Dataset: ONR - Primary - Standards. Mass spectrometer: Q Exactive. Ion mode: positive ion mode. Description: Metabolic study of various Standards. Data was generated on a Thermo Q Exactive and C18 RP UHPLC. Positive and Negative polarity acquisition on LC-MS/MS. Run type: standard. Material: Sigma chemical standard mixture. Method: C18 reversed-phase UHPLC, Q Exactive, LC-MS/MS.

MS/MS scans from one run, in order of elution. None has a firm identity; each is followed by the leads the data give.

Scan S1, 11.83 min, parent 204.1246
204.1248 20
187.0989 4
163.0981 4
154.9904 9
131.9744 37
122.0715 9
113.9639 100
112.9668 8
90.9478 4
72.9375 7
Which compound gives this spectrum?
Ion formula C10H14N5+; adduct and structure open. This ion alone may not settle the call. Much of the strong signal is not assigned to this ion.

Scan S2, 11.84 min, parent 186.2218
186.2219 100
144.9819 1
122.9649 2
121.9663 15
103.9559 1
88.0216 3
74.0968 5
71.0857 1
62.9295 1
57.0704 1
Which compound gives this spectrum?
Ion formula probably C12H28N+.

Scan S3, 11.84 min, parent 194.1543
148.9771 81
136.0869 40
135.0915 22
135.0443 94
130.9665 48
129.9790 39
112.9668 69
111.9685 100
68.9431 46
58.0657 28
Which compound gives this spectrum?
Ion formula probably C12H20NO+. This scan alone may not settle the call. Much of the strong signal is not assigned to this ion.
